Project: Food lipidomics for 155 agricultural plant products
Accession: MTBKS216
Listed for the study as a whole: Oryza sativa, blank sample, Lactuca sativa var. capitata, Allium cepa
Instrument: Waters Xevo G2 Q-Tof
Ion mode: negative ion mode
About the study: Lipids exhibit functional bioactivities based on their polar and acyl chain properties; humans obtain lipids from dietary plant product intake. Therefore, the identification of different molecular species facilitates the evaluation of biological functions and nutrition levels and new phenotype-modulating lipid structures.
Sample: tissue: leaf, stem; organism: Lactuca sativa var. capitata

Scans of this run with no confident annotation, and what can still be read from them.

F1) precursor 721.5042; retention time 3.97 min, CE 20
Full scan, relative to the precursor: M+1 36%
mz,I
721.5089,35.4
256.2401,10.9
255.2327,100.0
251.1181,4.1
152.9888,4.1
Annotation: Tentative composition C38H74O10P-.
Peak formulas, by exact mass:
  m/z 255.2327 C16H31O2-
  m/z 721.5089 C38H74O10P- precursor

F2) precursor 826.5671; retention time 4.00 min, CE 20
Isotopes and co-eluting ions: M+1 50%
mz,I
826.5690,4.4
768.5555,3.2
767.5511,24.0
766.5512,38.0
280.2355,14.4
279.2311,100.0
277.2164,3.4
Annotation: A weak lead: PC 36:4, C44H80NO8P, [M+HCOO]-.
Peak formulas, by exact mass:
  m/z 767.5511 C44H80O8P- (CHNO2 lost)
  m/z 826.5690 C45H81NO10P- precursor

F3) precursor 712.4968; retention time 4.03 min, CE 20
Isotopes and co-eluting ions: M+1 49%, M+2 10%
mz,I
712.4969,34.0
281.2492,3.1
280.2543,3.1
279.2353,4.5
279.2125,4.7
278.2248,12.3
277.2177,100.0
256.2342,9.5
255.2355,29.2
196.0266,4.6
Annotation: Ion C39H71NO8P-, likely [M-H]- of C39H72NO8P; structure open. Class: Glycerophospholipids.
Peak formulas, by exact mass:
  m/z 196.0266 C8H6NO5-
  m/z 255.2355 C16H31O2-
  m/z 277.2177 C18H29O2-
  m/z 279.2125 C21H27-
  m/z 712.4969 C39H71NO8P- precursor

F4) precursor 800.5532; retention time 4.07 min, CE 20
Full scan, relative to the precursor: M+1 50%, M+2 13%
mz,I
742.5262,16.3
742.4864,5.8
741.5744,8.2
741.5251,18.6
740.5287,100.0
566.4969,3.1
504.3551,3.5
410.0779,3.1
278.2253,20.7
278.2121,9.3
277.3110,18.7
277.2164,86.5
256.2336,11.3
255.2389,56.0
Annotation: The ion is C43H79NO10P-.

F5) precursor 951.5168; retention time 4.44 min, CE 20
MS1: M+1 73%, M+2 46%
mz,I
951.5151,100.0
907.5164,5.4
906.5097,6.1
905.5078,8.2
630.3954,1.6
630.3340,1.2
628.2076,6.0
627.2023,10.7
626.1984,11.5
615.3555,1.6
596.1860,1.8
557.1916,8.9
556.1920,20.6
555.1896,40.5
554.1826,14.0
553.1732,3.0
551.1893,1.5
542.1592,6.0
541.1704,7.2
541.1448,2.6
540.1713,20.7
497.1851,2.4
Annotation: Neutral losses: CO2 to 907.5164, CH2O2 to 905.5078. No formula scored well. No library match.

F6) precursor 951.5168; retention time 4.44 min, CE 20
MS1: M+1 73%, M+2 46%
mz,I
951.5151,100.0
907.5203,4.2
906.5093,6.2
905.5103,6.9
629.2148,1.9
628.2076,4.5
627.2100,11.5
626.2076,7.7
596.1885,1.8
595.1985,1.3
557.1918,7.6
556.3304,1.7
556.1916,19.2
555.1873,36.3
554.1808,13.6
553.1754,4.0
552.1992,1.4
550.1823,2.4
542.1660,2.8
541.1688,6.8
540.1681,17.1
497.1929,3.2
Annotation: Neutral losses: CO2 to 907.5203, CH2O2 to 905.5103. No formula scored well. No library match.

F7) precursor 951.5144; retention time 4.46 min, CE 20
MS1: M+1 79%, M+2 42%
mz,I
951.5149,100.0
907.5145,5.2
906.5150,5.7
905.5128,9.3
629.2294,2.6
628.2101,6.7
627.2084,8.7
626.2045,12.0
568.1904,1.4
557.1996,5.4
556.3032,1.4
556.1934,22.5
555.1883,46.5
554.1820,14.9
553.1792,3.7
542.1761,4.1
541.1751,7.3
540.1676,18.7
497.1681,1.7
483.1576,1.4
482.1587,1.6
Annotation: Neutral losses: CO2 to 907.5145, CH2O2 to 905.5128. No formula scored well. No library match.

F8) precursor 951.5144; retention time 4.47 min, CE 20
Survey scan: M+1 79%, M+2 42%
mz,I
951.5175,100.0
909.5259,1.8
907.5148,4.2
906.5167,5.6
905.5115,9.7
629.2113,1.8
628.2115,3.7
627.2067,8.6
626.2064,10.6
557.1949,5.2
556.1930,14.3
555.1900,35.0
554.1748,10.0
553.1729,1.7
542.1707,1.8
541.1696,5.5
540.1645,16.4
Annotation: Neutral losses: CO2 to 907.5148, CH2O2 to 905.5115. No formula scored well. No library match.
